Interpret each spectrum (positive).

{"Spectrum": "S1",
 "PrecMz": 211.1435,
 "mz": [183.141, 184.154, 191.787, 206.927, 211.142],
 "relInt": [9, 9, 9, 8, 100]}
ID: Ion formula probably C11H19N2O2+. Observed at 8.4 min.

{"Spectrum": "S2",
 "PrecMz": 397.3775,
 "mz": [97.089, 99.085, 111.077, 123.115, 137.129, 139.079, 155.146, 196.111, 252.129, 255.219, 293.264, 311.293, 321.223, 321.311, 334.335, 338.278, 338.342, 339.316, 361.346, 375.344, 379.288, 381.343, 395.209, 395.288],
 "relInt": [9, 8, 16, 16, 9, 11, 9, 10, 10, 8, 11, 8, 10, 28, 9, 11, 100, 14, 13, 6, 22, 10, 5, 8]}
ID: Ion formula probably C24H49N2O2+. This scan alone may not settle the call. Confidence 0.74. Observed at 8.4 min.
Candidates for C24H48N2O2 [M+H]+, with the chance of each: 8% N-(20-acetamidoicosyl)acetamide, CC(=O)NCCCCCCCCCCCCCCCCCCCCNC(C)=O; 6% CCCCCCCCCCCCCCCCCC(=O)NCCCCNC(C)=O (in silico); 86% something else
Assigned peaks: 381.343: C23H45N2O2+ (CH4 lost); 338.342: C22H44NO+ (C2H5NO lost); 321.311: C22H41O+ (C2H8N2O lost); 311.293: C20H39O2+ (C4H10N2 lost); 123.115: C9H15+

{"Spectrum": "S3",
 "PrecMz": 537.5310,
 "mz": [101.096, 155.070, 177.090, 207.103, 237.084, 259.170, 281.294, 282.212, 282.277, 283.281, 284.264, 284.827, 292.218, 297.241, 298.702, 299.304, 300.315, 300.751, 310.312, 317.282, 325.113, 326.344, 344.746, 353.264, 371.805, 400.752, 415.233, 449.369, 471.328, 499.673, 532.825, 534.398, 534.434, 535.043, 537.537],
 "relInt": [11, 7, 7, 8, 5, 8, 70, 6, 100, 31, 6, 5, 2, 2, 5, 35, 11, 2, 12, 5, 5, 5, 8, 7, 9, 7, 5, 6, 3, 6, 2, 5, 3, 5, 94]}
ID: Tentatively N-[2-(hexadecanoylamino)ethyl]hexadecanamide, CCCCCCCCCCCCCCCC(=O)NCCNC(=O)CCCCCCCCCCCCCCC or a related isomer (C34H68N2O2, [M+H]+). Likely class: Fatty Acyls. Confidence 0.61. Observed at 8.4 min.
Candidates for C34H68N2O2 [M+H]+, with the chance of each: 61% N-[2-(hexadecanoylamino)ethyl]hexadecanamide, CCCCCCCCCCCCCCCC(=O)NCCNC(=O)CCCCCCCCCCCCCCC; 39% something else
Assigned peaks: 537.537: C34H69N2O2+ precursor; 326.344: C21H44NO+; 310.312: C20H40NO+; 299.304: C18H39N2O+; 282.277: C18H36NO+; 281.294: C18H37N2+; 101.096: C6H13O+

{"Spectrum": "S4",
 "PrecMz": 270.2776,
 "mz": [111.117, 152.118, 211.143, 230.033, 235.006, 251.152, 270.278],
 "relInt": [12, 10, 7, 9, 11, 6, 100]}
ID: Ion formula probably C17H36NO+. This scan alone may not settle the call. Observed at 8.3 min.

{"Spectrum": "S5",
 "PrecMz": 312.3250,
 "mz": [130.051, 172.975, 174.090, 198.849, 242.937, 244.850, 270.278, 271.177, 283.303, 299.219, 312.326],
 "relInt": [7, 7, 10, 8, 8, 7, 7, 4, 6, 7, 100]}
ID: Ion formula probably C20H42NO+. This scan alone may not settle the call. Observed at 8.3 min.

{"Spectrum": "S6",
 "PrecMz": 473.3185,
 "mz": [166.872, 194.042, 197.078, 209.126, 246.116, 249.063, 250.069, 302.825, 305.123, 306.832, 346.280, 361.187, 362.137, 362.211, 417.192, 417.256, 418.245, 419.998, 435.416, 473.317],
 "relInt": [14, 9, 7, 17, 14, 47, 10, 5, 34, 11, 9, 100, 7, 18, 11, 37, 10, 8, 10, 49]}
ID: Ion formula probably C29H46O3P+. This scan alone may not settle the call. Some main peaks are unassigned, so the spectrum may be mixed. Observed at 8.5 min.

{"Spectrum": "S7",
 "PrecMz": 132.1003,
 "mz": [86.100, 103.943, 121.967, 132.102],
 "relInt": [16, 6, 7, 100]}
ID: Ion formula probably C6H14NO2+. Observed at 8.7 min.

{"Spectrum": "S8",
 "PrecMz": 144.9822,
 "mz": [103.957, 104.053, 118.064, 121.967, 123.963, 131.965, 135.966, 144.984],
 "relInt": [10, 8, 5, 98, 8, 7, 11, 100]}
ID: Ion formula C5H2N2NaS+; adduct and structure open. This scan alone may not settle the call. Some main peaks are unassigned, so the spectrum may be mixed. Observed at 8.6 min.

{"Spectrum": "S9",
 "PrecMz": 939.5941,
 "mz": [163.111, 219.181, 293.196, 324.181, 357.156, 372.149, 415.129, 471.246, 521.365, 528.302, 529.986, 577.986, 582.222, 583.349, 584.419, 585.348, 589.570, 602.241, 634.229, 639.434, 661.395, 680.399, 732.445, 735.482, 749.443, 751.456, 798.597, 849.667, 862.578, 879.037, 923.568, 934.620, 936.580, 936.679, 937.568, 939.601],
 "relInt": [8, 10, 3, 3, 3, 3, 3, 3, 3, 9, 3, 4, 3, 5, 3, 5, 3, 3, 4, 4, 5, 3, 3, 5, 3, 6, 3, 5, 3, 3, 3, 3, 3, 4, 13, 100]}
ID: Ion formula probably C56H84NaO10+. This ion alone may not settle the call. Confidence 0.81. Observed at 8.8 min.
Assigned peaks: 939.601: C56H84NaO10+ precursor; 923.568: C55H80NaO10+ (CH4 lost); 751.456: C46H64NaO7+ (C10H20O3 lost); 749.443: C46H62NaO7+ (C10H22O3 lost); 471.246: C29H36NaO4+; 293.196: C14H29O6+

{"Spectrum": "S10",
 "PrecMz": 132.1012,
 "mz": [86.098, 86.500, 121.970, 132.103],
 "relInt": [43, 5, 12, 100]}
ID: Ion C6H14NO2+, likely [M+H]+ of C6H13NO2; structure open. Likely class: Carboxylic acids and derivatives. This scan alone may not settle the call. Confidence 0.85. Observed at 8.1 min.
Candidates for C6H13NO2 [M+H]+, with the chance of each: 27% Isoleucine, CCC(C)C(N)C(=O)O; 4% Leucine, CC(C)CC(N)C(=O)O; 69% something else
Assigned peaks: 132.103: C6H14NO2+ precursor; 86.098: C5H12N+ (CH2O2 lost)

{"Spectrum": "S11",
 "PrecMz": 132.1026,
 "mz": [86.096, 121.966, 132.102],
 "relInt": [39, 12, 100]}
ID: Ion C6H14NO2+, likely [M+H]+ of C6H13NO2; structure open. This scan alone may not settle the call. Confidence 0.87. Observed at 8.7 min.
Candidates for C6H13NO2 [M+H]+, with the chance of each: 24% Isoleucine, CCC(C)C(N)C(=O)O; 4% Leucine, CC(C)CC(N)C(=O)O; 72% something else
Assigned peaks: 132.102: C6H14NO2+ precursor; 86.096: C5H12N+ (CH2O2 lost)

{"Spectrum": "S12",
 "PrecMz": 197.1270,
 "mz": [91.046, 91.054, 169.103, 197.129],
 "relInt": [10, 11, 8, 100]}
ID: Ion formula probably C10H17N2O2+. Observed at 8.4 min.

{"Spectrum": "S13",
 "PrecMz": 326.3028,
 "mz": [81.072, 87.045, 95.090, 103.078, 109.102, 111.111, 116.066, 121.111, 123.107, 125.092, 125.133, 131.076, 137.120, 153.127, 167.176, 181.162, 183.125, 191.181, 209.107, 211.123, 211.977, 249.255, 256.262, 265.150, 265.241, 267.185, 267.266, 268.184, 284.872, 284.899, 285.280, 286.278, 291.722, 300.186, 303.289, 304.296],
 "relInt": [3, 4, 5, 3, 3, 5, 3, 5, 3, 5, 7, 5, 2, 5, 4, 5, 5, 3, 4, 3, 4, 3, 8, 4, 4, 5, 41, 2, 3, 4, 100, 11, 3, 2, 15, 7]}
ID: Ion formula probably C20H40NO2+. Confidence 0.86. Observed at 8.2 min.
Assigned peaks: 285.280: C18H37O2+ (C2H3N lost); 267.266: C18H35O+ (C2H5NO lost); 256.262: C16H34NO+ (C4H6O lost); 153.127: C10H17O+ (C10H23NO lost); 125.133: C9H17+

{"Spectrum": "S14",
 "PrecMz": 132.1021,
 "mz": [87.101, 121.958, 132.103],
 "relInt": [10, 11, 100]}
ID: Ion formula probably C6H14NO2+. This scan alone may not settle the call. Observed at 8.7 min.

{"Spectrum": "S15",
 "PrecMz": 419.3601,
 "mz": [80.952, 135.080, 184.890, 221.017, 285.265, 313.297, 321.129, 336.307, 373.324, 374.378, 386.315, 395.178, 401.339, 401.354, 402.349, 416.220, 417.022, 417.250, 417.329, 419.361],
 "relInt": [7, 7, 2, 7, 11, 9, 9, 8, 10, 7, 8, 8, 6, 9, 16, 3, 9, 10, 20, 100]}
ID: Ion formula probably C24H48N2NaO2+. This ion alone may not settle the call. Observed at 8.3 min.

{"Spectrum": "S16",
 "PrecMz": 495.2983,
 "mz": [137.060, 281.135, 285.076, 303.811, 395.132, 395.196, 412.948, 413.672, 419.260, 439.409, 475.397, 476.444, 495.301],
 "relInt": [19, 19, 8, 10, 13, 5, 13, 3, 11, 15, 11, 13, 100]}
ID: Ion formula C29H45NaO3P+; adduct and structure open. This ion alone may not settle the call. Observed at 8.5 min.

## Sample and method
Sample origin: Staphylococcus warneri
Acquired on: maXis
Material: bacterial culture supernatant extract
Extract: methanol
Setting: healthy human skin isolate
Medium: Tryptic Soy Broth
Data set: Staphylococcus healthy skin isolates
MassIVE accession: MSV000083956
